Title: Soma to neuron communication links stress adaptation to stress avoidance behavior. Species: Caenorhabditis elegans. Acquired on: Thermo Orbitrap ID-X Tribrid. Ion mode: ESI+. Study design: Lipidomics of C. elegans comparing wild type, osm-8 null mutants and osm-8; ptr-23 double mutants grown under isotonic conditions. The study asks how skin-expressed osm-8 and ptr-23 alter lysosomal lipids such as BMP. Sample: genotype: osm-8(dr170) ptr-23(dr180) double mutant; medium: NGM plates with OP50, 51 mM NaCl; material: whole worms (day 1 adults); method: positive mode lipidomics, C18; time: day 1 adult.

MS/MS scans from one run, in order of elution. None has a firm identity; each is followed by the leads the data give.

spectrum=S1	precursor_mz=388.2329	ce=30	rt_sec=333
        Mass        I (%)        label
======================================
     71.0857         20.5     C5H11+
     88.1120         92.1    C5H14N+
    111.0441         30.1    C6H7O2+
    111.0859         18.1
    129.0544        100.0    C6H9O3+
    147.0652         24.0   C6H11O4+
    198.7666         14.8
    200.9441         16.1
Interpretation: Best ion formula, uncertain: C19H34NO7+. Confidence 0.62. The spectrum may be mixed.

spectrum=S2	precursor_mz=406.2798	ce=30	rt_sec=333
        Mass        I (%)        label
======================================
     59.0359         36.4
     62.4331         39.0
     88.1118        100.0    C5H14N+
    155.6114         37.3
    181.4277         41.1
Interpretation: Best ion formula, uncertain: C20H40NO7+. Another ion of the same compound would help confirm this. Confidence 0.80. The spectrum may be mixed.

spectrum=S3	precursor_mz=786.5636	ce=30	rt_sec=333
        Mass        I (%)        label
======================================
     86.0962          3.5
    184.0732        100.0 C5H15NO4P+
    185.0763          3.7
Interpretation: Best ion formula, uncertain: C43H81NO9P+. The spectrum may be mixed.

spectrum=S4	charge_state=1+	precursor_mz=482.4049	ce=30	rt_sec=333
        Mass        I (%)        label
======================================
     85.0869         30.0
     89.0596        100.0
    133.0866         73.4
    138.9990         28.3
    283.1753         53.6 C12H27O7+ (loss of C13H29N)
Interpretation: C25H56NO7+; most likely C25H52O7 as [M+NH4]+. No structure assigned. Class: Organooxygen compounds. This scan alone may not settle the call. Confidence 0.87. The spectrum may be mixed.
Structure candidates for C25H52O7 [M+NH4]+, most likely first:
  CCCCCCCCCCCCCOCCOCCOCCOCCOCCOCCO, p=25%
  CCCCCCCCCCCC(C)OCCOCCOCCOCCOCCOCCO (in silico), p=5%
  none of these, p=70%

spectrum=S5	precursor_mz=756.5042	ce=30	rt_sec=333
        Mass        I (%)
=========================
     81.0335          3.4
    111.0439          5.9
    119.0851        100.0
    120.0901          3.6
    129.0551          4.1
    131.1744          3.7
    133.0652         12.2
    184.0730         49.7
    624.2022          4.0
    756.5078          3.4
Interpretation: By mass alone: 119.0851 C9H11+, 111.0439 C6H7O2+.

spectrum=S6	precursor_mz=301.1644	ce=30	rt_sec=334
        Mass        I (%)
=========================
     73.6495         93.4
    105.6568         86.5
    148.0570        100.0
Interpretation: Best ion formula, uncertain: C15H25O6+. Another ion of the same compound would help confirm this. Much of the strong signal is not assigned to this ion.

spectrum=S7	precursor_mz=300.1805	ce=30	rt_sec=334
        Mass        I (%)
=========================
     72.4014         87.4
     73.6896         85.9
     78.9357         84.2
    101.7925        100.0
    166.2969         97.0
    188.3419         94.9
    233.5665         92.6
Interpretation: Ion formula C15H26NO5+; adduct and structure open. This scan alone may not settle the call. Much of the strong signal is not assigned to this ion.

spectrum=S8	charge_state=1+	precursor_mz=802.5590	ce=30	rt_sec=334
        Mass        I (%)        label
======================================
     86.0963          3.5
    184.0732        100.0 C5H15NO4P+
Interpretation: Best ion formula, uncertain: C43H81NO10P+.

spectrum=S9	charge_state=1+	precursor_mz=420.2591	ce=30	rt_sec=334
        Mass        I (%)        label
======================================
     59.0603         87.7
     88.1120        100.0    C5H14N+
     97.0653         80.8     C6H9O+
    109.1010         65.1     C8H13+
    316.3116         61.4
Interpretation: Best ion formula, uncertain: C20H38NO8+. Confidence 0.54.

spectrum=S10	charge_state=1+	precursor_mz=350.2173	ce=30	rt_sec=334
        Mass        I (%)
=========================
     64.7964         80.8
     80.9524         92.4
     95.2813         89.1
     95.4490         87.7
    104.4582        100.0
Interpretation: Best ion formula, uncertain: C16H32NO7+. Another ion of the same compound would help confirm this. Much of the strong signal is not assigned to this ion.

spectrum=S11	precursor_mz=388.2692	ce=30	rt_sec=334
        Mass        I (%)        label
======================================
     59.0601         16.6
     66.9067         10.7
     71.0857         13.3     C5H11+
     88.1119         63.9
    101.0595         20.1    C5H9O2+
    111.0439         40.9    C6H7O2+
    129.0542        100.0    C6H9O3+
    147.0657         37.5   C6H11O4+
    192.8694         10.2
    237.1205         12.2
Interpretation: Best ion formula, uncertain: C20H38NO6+. Confidence 0.82. The spectrum may be mixed.

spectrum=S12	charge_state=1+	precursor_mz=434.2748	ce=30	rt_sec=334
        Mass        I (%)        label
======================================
     73.0343         32.6
     88.1122        100.0    C5H14N+
     99.0441         50.6    C5H7O2+
    233.0825         34.0
Interpretation: Best ion formula, uncertain: C21H40NO8+. This scan alone may not settle the call. Confidence 0.83. The spectrum may be mixed.

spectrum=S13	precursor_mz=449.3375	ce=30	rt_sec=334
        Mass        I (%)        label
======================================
     55.9930         13.3
     56.9554         10.8
     58.0091         11.4
     59.0602        100.0    C2H7N2+
     88.1119         27.5    C5H14N+
    426.1128         14.0
Interpretation: Best ion formula, uncertain: C26H45N2O4+. This scan alone may not settle the call. Confidence 0.86. The spectrum may be mixed.

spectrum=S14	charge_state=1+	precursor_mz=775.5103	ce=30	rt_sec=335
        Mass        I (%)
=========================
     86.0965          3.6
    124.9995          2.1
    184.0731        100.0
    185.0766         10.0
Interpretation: Best ion formula, uncertain: C44H73NO8P+. Class: Glycerophospholipids. The selected precursor is its M+1 isotope peak. Confidence 0.82.

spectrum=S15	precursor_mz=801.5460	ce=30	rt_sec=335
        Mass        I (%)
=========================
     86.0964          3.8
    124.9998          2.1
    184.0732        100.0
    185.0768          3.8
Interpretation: Best ion formula, uncertain: C43H79NO10P+.

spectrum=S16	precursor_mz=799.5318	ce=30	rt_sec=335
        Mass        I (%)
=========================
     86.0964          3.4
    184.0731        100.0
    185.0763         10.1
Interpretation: Best ion formula, uncertain: C43H77NO10P+. Class: Glycerophospholipids. The selected precursor is its M+1 isotope peak. Confidence 0.87. The spectrum may be mixed.

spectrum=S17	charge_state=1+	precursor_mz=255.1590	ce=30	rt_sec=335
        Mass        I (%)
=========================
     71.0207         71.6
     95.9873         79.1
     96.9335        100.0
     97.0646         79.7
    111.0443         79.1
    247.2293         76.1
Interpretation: Best ion formula, uncertain: C14H23O4+. This scan alone may not settle the call. Much of the strong signal is not assigned to this ion. The spectrum may be mixed.

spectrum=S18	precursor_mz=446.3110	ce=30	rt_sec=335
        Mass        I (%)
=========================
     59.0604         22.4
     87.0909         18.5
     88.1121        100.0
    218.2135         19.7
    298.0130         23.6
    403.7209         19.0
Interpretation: By mass alone: 88.1121 C5H14N+, 59.0604 C2H7N2+. The spectrum may be mixed.

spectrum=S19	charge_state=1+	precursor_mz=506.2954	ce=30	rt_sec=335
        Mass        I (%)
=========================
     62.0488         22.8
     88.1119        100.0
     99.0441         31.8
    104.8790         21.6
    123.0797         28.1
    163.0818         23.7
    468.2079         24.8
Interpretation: By mass alone: 123.0797 C8H11O+, 99.0441 C5H7O2+, 88.1119 C5H14N+. The spectrum may be mixed.

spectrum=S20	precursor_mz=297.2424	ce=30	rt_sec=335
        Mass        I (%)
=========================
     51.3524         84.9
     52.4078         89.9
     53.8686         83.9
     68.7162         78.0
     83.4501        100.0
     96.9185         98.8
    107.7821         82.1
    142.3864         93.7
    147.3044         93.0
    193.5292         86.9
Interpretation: Best ion formula, uncertain: C18H33O3+. This scan alone may not settle the call. Much of the strong signal is not assigned to this ion. The spectrum may be mixed.

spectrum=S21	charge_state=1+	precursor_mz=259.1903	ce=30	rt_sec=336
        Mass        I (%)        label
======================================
     83.8742         45.4
     98.8529         53.0
    111.0436         83.9 C6H7O2+ (loss of C8H20O2)
    129.0545        100.0 C6H9O3+ (loss of C8H18O)
    178.8728         46.6
Interpretation: C14H27O4+; most likely C14H26O4 as [M+H]+. No structure assigned. Confidence 0.74.
Structure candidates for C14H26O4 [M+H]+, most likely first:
  dibutyladipate, CCCCOC(=O)CCCCC(=O)OCCCC, p=32%
  Diisobutyl adipate, CC(C)COC(=O)CCCCC(=O)OCC(C)C, p=9%
  none of these, p=59%

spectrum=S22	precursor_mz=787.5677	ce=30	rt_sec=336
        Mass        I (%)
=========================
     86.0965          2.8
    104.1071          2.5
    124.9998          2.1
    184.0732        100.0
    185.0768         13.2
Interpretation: Best ion formula, uncertain: C43H81NO9P+.

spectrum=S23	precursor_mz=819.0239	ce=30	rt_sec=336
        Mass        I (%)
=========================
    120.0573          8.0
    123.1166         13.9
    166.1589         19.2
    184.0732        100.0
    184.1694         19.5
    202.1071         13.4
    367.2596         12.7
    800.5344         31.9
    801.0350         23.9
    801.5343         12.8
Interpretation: By mass alone: 166.1589 C11H20N+, 123.1166 C9H15+. The spectrum may be mixed.

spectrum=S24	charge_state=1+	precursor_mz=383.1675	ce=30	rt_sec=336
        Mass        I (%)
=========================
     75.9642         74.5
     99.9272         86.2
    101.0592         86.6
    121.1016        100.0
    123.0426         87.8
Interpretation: Best ion formula, uncertain: C17H28NaO8+. Another ion of the same compound would help confirm this. The spectrum may be mixed.

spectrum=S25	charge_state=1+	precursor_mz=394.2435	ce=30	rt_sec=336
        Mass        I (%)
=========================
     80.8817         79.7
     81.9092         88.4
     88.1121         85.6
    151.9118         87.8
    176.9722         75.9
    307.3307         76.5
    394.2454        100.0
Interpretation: Best ion formula, uncertain: C18H36NO8+. Another ion of the same compound would help confirm this. The spectrum may be mixed.

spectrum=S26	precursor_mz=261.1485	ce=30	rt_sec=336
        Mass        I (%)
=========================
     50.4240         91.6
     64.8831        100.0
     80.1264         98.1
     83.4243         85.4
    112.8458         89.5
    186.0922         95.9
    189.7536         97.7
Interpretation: Ion formula C16H21O3+; adduct and structure open. Another ion of the same compound would help confirm this. Much of the strong signal is not assigned to this ion.

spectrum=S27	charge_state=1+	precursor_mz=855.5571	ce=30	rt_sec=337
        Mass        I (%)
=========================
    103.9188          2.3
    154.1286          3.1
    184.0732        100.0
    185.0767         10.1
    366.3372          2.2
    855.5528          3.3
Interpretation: [M+H]+ of C46H80NO11P; a weak lead is PC(18:4(6Z,9Z,12Z,15Z)/PGF1alpha), CCC=CCC=CCC=CCC=CCCCCC(=O)OCC(COP(=O)([O-])OCC[N+](C)(C)C)OC(=O)CCCCCCC1C(O)CC(O)C1C=CC(O)CCCCC or something close to it. The selected precursor is its M+1 isotope peak. Confidence 0.50.

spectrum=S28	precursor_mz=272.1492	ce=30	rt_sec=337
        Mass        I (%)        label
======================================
    111.0439        100.0 C6H7O2+ (loss of C7H15NO3)
    151.0424         51.4
    209.1179         75.1
    255.1215         73.0 C13H19O5+ (loss of NH3)
Interpretation: Best ion formula, uncertain: C13H22NO5+. Confidence 0.74.

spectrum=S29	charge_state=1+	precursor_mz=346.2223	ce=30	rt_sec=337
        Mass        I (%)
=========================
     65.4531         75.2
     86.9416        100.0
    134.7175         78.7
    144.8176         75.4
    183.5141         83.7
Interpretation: Best ion formula, uncertain: C17H32NO6+. This scan alone may not settle the call. Much of the strong signal is not assigned to this ion.

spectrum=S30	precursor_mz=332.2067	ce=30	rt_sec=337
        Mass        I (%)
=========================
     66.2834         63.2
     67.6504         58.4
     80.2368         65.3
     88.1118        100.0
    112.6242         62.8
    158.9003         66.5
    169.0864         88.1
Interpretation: Best ion formula, uncertain: C16H30NO6+. This scan alone may not settle the call. Much of the strong signal is not assigned to this ion. The spectrum may be mixed.
